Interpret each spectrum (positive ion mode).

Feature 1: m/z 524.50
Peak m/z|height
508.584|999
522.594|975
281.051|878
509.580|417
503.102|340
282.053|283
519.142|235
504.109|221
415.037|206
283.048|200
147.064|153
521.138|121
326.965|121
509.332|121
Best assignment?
Reads as siloxane background ion. This scan alone may not settle the call. Estimated probability 0.93. Eluted at 27.0 min.

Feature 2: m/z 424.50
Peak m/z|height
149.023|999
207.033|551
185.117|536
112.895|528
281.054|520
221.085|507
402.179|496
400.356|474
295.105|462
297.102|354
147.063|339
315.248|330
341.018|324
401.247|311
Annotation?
Reads as siloxane background ion. This scan alone may not settle the call. Estimated probability 0.93. Eluted at 6.9 min.

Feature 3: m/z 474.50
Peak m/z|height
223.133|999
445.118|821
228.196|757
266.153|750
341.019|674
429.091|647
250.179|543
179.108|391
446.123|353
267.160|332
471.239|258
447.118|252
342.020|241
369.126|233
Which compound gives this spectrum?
Reads as siloxane background ion. This scan alone may not settle the call. Estimated probability 0.93. Eluted at 13.6 min.

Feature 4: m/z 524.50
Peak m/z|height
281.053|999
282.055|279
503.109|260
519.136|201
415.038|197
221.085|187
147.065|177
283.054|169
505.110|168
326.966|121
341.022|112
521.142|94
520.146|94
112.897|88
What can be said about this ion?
Reads as siloxane background ion. Estimated probability 0.95. Eluted at 27.7 min.

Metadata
MS platform: TripleTOF 5600+
Study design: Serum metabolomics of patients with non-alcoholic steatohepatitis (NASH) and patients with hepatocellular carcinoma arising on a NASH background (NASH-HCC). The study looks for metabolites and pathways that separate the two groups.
Method: SWATH positive mode
Run type: blank
Dataset: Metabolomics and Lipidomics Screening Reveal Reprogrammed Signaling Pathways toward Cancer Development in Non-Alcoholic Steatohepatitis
